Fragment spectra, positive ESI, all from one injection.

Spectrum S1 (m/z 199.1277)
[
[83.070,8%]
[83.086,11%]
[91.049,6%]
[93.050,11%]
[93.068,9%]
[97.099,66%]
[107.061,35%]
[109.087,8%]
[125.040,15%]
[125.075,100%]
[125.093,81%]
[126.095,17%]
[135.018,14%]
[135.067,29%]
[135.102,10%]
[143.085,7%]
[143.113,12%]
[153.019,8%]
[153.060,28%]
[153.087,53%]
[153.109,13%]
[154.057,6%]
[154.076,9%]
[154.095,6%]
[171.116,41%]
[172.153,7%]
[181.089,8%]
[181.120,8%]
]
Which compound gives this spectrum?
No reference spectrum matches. No confident formula. Losses from the precursor: C2H6O to 153.087. By mass alone: 83.086 C6H11+. Eluted at 263 s.

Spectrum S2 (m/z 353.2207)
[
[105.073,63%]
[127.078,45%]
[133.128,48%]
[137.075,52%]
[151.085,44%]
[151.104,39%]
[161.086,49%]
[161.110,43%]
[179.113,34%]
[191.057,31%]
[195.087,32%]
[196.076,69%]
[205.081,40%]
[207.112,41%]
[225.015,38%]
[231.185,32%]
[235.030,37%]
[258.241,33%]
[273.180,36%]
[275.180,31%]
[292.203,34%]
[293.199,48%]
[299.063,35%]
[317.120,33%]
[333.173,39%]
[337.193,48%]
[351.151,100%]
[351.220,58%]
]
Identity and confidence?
Ion formula probably C22H29N2O2+. Eluted at 258 s.

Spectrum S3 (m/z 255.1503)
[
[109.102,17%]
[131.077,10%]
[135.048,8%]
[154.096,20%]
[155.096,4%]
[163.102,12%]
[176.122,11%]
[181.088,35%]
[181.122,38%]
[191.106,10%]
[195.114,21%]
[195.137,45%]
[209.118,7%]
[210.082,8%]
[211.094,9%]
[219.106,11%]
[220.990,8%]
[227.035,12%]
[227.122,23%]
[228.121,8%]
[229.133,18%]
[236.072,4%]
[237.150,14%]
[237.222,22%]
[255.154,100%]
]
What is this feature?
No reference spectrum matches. No confident formula. Losses from the precursor: C2H4 to 227.122. By mass alone: 109.102 C8H13+. Eluted at 274 s.

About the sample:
Species: Mus musculus
Mass spectrometer: maXis
Preparation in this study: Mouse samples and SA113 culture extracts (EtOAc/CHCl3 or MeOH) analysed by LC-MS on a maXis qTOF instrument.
Sample: group: G1
Data set: Staphylococcus aureus SA113 - Mice atopic dermatitis experiments
